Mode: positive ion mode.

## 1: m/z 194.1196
80.061:244 82.056:189 84.004:55 91.059:220 107.013:79 107.049:598[C7H7O+ (loss of C4H9NO)] 107.060:378 110.070:236 125.001:244 125.021:165 135.044:999[C8H7O2+ (loss of C3H9N)] 136.045:252 138.055:260[C7H8NO2+ (loss of C4H8)] 138.099:134 153.055:173 158.095:220[C11H12N+ (loss of 2 H2O)] 165.096:197 167.042:275 182.119:205 194.119:433[precursor]
Result: Likely formula C11H15NO2 ([M+H]+, ion C11H16NO2+). RT 2.8 min.
Structure candidates for C11H15NO2 [M+H]+, most likely first: CNC(C)Cc1cccc(C(=O)O)c1 (in silico): 0.07 | 1,3-Benzodioxolylbutanamine, CCC(N)Cc1ccc2c(c1)OCO2: 0.04 | none of these: 0.89

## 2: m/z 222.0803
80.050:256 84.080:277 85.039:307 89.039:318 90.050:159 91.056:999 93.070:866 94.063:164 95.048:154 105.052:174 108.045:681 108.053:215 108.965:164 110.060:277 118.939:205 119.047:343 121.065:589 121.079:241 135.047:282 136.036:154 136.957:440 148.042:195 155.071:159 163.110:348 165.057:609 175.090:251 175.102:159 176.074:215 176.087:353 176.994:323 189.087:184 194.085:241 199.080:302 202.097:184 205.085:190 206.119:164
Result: Ion formula probably C11H12NO4+. This scan alone may not settle the call. RT 2.7 min.

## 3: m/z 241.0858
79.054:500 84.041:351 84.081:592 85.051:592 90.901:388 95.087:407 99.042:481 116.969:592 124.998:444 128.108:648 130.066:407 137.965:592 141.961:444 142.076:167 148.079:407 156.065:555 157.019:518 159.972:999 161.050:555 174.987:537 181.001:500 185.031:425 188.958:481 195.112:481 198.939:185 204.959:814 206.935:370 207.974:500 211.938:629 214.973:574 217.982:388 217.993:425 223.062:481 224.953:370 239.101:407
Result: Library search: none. No confident formula. Small ions: 95.087 C7H11+, 84.081 C5H10N+. RT 2.9 min.

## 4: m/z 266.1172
84.044:742[C4H6NO+] 92.049:349[C6H6N+] 93.058:92 94.070:95 98.070:114[C4H8N3+] 102.055:95[C4H8NO2+] 120.044:355[C7H6NO+] 121.051:403[C4H9O4+] 130.051:415[C5H8NO3+] 130.069:152 131.047:105 131.060:105[C8H7N2+] 134.059:92[C8H8NO+] 137.070:999[C7H9N2O+] 138.072:187 138.967:95 147.091:491[C9H11N2+] 155.974:92 156.998:174 159.057:105[C9H7N2O+] 162.973:98 175.086:710[C10H11N2O+ (loss of C2H5NO3)] 176.985:146 177.087:111[C6H13N2O4+ (loss of C6H3N)] 182.016:124 183.029:108 203.083:961[C11H11N2O2+ (loss of CH5NO2)] 204.090:136 208.065:111 223.209:95 227.015:89 239.070:92 247.204:98 248.108:114 249.090:168[C12H13N2O4+ (loss of NH3)] 264.148:89
Result: Ion formula probably C12H16N3O4+. Likely class: Carboxylic acids and derivatives. RT 3.1 min.
Structure candidates for C12H15N3O4 [M+H]+, most likely first: Agaritinal, NC(CCC(=O)NNc1ccc(C=O)cc1)C(=O)O: 0.12 | NC(=O)c1ccc(NC(=O)CCC(N)C(=O)O)cc1 (in silico): 0.05 | NC(=O)c1cccc(NC(=O)CCC(N)C(=O)O)c1 (in silico): 0.03 | none of these: 0.80

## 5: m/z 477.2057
84.045:150[C4H6NO+] 110.061:390[C6H8NO+] 111.065:30 130.050:174[C5H8NO3+] 130.064:25 175.085:28 222.077:264[C11H12NO4+] 223.076:40 239.104:999[C11H15N2O4+] 240.106:125
Result: Likely formula C11H14N2O4 ([2M+H]+, ion C22H29N4O8+). This ion alone may not settle the call. RT 2.7 min.

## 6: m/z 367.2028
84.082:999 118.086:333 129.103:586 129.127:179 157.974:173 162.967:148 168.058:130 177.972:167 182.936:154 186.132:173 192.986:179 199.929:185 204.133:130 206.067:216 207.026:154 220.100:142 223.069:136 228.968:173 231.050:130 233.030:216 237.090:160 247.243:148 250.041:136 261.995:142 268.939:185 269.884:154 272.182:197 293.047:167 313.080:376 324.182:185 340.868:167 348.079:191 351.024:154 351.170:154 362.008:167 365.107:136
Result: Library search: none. No confident formula. Small ions: 118.086 C5H12NO2+, 84.082 C5H10N+. RT 2.8 min.

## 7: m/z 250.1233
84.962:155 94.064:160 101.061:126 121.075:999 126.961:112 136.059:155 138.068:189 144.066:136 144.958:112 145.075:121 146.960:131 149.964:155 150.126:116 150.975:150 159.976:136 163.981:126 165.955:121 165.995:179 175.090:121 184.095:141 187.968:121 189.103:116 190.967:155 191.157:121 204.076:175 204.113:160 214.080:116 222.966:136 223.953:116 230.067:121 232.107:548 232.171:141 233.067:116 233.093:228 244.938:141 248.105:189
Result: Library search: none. Candidate ion formulas, none certain: C12H16N3O3+ (score 0.52, explains 57%). Under C12H16N3O3+: peaks explained: 233.093 C12H13N2O3+, 232.107 C12H14N3O2+, 204.113 C11H14N3O+, 204.076 C10H10N3O2+, 189.103 C11H13N2O+, 184.095 C9H14NO3+, 145.075 C9H9N2+, 144.066 C6H10NO3+, 121.075 C7H9N2+, 101.061 C5H9O2+, 94.064 C6H8N+. Losses from the precursor: NH3 to 233.093, C2H5NO2 to 175.090. RT 3.1 min.

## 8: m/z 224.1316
78.040:110 79.056:94[C6H7+] 83.012:100[C4H3O2+] 90.043:134 91.054:578[C7H7+] 92.056:90 92.065:80 93.059:154 93.069:297[C7H9+] 100.048:107 102.039:104 102.972:114 103.053:60[C8H7+] 103.072:107 119.062:104 120.025:94 120.056:174 121.065:331[C8H9O+] 123.046:100[C7H7O2+] 135.045:67[C8H7O2+ (loss of C4H11NO)] 143.110:50 149.030:114 149.871:47 153.072:104[C12H9+ (loss of H9NO3)] 163.040:97 165.056:999[C9H9O3+ (loss of C3H9N)] 165.080:110 166.056:100 168.076:94 169.060:100 171.026:130 177.962:50 185.071:114 205.105:74 205.125:74 209.013:74
Result: Ion formula probably C12H18NO3+. RT 2.9 min.

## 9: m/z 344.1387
87.029:81 95.051:153[C6H7O+] 105.066:67 119.051:70[C8H7O+] 121.068:72 121.080:77 123.061:74 127.036:95 127.089:70 148.097:124[C6H14NO3+] 165.054:160[C9H9O3+] 167.044:81 172.063:70[C7H10NO4+] 178.092:70 182.083:119[C9H12NO3+] 183.098:72 187.921:67 194.082:250[C10H12NO3+] 208.038:74 219.011:77[C7H7O8+] 243.089:81 251.107:70 253.044:67 261.956:67 268.089:77 280.118:587[C14H18NO5+ (loss of CH2O2 + H2O)] 281.119:92 282.111:81 282.162:67 290.106:72 308.115:718[C15H18NO6+ (loss of 2 H2O)] 308.141:101 326.119:999 326.164:112 327.141:97 329.001:67
Result: Ion formula probably C15H22NO8+. RT 2.6 min.

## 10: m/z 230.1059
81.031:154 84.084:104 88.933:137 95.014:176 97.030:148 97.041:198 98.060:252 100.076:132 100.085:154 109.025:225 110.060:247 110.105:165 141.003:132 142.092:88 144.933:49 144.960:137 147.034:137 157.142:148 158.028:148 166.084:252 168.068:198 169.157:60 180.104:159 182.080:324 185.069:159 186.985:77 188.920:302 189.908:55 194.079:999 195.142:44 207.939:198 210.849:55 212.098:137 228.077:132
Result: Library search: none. No confident formula. Losses from the precursor: C5H8O4 to 98.060. Small ions: 97.041 C4H5N2O+, 97.030 C5H5O2+. RT 2.9 min.

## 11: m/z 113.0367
75.919:25 86.059:120 96.008:999[C4H2NO2+ (loss of NH3)] 107.019:165 113.036:644[precursor]
Result: [M+H]+ of C4H4N2O2; best candidate, uncertain: Uracil, O=c1cc[nH]c(=O)[nH]1. This scan alone may not settle the call. RT 2.5 min.
Structure candidates for C4H4N2O2 [M+H]+, most likely first: Uracil, O=c1cc[nH]c(=O)[nH]1: 0.57 | Cellocidin, NC(=O)C#CC(N)=O: 0.03 | none of these: 0.40

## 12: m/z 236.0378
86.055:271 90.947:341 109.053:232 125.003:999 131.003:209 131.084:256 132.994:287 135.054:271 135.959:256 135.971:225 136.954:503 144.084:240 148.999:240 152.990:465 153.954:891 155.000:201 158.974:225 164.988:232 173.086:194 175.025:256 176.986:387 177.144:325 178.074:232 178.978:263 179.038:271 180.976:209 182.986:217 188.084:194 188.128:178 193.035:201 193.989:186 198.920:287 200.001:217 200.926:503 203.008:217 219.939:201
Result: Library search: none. No confident formula. Losses from the precursor: C3H6 to 193.989. RT 2.9 min.

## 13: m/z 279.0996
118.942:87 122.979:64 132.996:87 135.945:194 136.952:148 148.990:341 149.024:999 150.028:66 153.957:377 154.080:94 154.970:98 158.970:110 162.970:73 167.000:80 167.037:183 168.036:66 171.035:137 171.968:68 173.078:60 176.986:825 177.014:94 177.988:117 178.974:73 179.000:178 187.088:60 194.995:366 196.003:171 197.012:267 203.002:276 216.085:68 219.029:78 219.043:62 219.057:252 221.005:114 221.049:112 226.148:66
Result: Likely metal adduct ion. RT 3.0 min.

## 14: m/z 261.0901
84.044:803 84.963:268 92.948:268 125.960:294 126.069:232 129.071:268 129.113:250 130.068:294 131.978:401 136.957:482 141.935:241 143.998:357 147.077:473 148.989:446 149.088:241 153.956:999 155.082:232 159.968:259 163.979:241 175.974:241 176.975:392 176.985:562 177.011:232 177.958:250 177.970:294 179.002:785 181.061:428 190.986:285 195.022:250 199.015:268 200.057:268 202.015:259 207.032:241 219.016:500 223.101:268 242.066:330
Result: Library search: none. No confident formula. Losses from the precursor: C3H9N to 202.015. RT 2.8 min.

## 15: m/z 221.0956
109.065:101[C7H9O+] 109.078:111 118.940:87 119.049:90[C8H7O+] 120.082:101[C8H10N+] 130.063:526 131.068:90 132.043:104[C8H6NO+ (loss of C3H7NO2)] 132.060:115 132.998:97 134.061:101[C8H8NO+ (loss of C3H5NO2)] 134.984:115 135.948:195 137.037:101 140.057:108 145.080:118 146.059:160[C9H8NO+ (loss of C2H5NO2)] 149.020:219 153.974:104 157.072:164 158.059:418[C10H8NO+ (loss of CH5NO2)] 158.084:94 162.971:97 163.036:104 165.055:101[C9H9O3+ (loss of C2H4N2)] 166.054:104 174.111:132 175.087:999[C10H11N2O+ (loss of CH2O2)] 176.086:216 176.983:87 178.976:90 180.974:111 181.036:111 184.062:143 195.007:87 203.084:94
Result: Ion formula probably C11H13N2O3+. This scan alone may not settle the call. RT 3.3 min.
